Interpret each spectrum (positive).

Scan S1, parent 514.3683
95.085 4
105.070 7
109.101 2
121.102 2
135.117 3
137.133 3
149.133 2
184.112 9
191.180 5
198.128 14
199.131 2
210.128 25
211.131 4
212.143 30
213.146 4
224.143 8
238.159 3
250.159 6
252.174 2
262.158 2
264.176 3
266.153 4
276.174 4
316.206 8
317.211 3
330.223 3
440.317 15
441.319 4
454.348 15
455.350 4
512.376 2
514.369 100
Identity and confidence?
Ion C35H48NO2+, likely [M+H]+ of C35H47NO2; structure open. Retention time: 16.3 min.
Peak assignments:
- 95.085 C7H11+
- 105.070 C8H9+
- 109.101 C8H13+
- 121.102 C9H13+
- 135.117 C10H15+
- 137.133 C10H17+
- 149.133 C11H17+
- 184.112 C13H14N+
- 198.128 C14H16N+
- 210.128 C15H16N+
- 212.143 C15H18N+
- 224.143 C16H18N+
- 238.159 C17H20N+
- 250.159 C18H20N+
- 252.174 C18H22N+
- 262.158 C19H20N+
- 264.176 C19H22N+
- 266.153 C18H20NO+
- 276.174 C20H22N+
- 316.206 C23H26N+
- 330.223 C24H28N+
- 454.348 C33H44N+
- 514.369 C35H48NO2+ (precursor)
Ranked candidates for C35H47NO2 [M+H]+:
- CC(=O)OC1CC2C3(C)CCCC(C)(C)C3CCC2(C)C2C=Cc3cn(CCc4ccccc4)cc3C12C: 0.44
- other: 0.56

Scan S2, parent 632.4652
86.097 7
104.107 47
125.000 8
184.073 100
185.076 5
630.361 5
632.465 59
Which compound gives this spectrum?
Probably LPC 26:2, C34H66NO7P, as [M+H]+. Retention time: 16.1 min.
Peak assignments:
- 86.097 C5H12N+
- 104.107 C5H14NO+
- 125.000 C2H6O4P+
- 184.073 C5H15NO4P+
- 632.465 C34H67NO7P+ (precursor)

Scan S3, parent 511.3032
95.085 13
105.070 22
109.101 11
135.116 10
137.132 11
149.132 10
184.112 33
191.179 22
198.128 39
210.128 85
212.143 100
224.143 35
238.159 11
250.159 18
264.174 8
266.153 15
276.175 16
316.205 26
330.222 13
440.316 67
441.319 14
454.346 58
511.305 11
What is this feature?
By mass alone: 149.132 C11H17+, 137.132 C10H17+, 109.101 C8H13+, 105.070 C8H9+, 95.085 C7H11+. No confident formula. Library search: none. Retention time: 16.2 min.

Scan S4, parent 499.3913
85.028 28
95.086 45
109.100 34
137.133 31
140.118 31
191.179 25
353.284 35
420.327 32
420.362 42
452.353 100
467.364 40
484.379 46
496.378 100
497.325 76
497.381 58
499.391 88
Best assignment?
Mass differences fit CH4O to 467.364. By mass alone: 137.133 C10H17+, 95.086 C7H11+, 85.028 C4H5O2+. No confident formula. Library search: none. Retention time: 16.2 min.

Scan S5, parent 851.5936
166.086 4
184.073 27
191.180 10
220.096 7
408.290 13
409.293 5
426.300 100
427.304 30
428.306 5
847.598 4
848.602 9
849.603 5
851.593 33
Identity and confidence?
Best ion formula, uncertain: C47H84N2O9P+. This ion alone may not settle the call. Retention time: 16.4 min.
Peak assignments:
- 184.073 C5H15NO4P+
- 220.096 C12H14NO3+
- 851.593 C47H84N2O9P+ (precursor)

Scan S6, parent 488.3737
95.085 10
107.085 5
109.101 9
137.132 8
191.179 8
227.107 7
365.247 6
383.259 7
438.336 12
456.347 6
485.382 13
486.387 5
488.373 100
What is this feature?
The ion is C30H50NO4+. A better scan would help confirm this. Retention time: 16.0 min.
Peak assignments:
- 95.085 C7H11+
- 107.085 C8H11+
- 109.101 C8H13+
- 137.132 C10H17+
- 227.107 C15H15O2+
- 438.336 C29H44NO2+
- 456.347 C29H46NO3+
- 488.373 C30H50NO4+ (precursor)
Ranked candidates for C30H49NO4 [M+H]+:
- CC(O)C(C(=O)O)C(CCc1ccccc1)C(CCN)CCCCC=CC(O)CC1CCCCC1: 0.13
- CC(C)C1CCC2(C)C3CCC45CCCC4C2(CCC(O)C2(C)COC4(C)CCC2O4)C1N5C3O: 0.05
- CC(C)C1CCC2(C)C3CCC45CCCC4C2(CCC2C4(C)CCC(O)C2(C)C(O)O4)C1[N+]5([O-])C3 (in silico): 0.04
- other: 0.78

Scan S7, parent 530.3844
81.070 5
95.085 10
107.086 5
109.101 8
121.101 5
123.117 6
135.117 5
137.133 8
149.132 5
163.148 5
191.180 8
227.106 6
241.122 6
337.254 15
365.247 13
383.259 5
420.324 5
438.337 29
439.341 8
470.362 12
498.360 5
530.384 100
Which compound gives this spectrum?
Ion C32H52NO5+, likely [M+H]+ of C32H51NO5; structure open. Retention time: 16.1 min.
Peak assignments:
- 81.070 C6H9+
- 95.085 C7H11+
- 107.086 C8H11+
- 109.101 C8H13+
- 121.101 C9H13+
- 123.117 C9H15+
- 135.117 C10H15+
- 137.133 C10H17+
- 149.132 C11H17+
- 163.148 C12H19+
- 227.106 C15H15O2+
- 241.122 C16H17O2+
- 337.254 C24H33O+
- 383.259 C25H35O3+
- 420.324 C29H42NO+
- 438.337 C29H44NO2+
- 470.362 C30H48NO3+
- 498.360 C31H48NO4+
- 530.384 C32H52NO5+ (precursor)

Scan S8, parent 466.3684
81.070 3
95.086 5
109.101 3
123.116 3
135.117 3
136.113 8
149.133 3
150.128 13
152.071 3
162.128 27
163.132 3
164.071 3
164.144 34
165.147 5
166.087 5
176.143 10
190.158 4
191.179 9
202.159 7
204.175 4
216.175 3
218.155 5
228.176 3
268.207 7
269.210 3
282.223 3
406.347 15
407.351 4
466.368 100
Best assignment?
Ion C31H48NO2+, likely [M+H]+ of C31H47NO2; structure open. Retention time: 16.1 min.
Peak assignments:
- 81.070 C6H9+
- 95.086 C7H11+
- 109.101 C8H13+
- 123.116 C9H15+
- 135.117 C10H15+
- 136.113 C9H14N+
- 149.133 C11H17+
- 150.128 C10H16N+
- 152.071 C8H10NO2+
- 162.128 C11H16N+
- 164.071 C9H10NO2+
- 164.144 C11H18N+
- 166.087 C9H12NO2+
- 176.143 C12H18N+
- 190.158 C13H20N+
- 202.159 C14H20N+
- 204.175 C14H22N+
- 216.175 C15H22N+
- 218.155 C14H20NO+
- 228.176 C16H22N+
- 268.207 C19H26N+
- 282.223 C20H28N+
- 406.347 C29H44N+
- 466.368 C31H48NO2+ (precursor)
Ranked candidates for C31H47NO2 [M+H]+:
- CC(=O)OC1CC2C3(C)CCCC(C)(C)C3CCC2(C)C2C=Cc3cn(CC(C)C)cc3C12C: 0.22
- C=C(C)C1CCC2(C)C(CC=C3C4CC(C)(C)CCC4(C(=O)OC)CCC32C)C1(C)CCC#N: 0.04
- CC1(C)CCC2(C)CCC3(C)C(C(=O)CC4C5(C)Cc6cnoc6C(C)(C)C5CCC43C)C2C1: 0.04
- other: 0.70

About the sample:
Organism or sample type: Hyrtios (sponge)
Preparation in this study: Freeze-dried sponge tissue extracted in dichloromethane-methanol 1:1, resuspended in methanol; C18 reversed-phase UPLC, Bruker ImpactII Qq-TOF, positive ESI, data-dependent MS/MS.
Setting: Solomon Islands
Method: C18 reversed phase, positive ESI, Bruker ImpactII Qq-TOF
Material: frozen sponge tissue
Extract: dichloromethane-methanol (1:1)
Dataset: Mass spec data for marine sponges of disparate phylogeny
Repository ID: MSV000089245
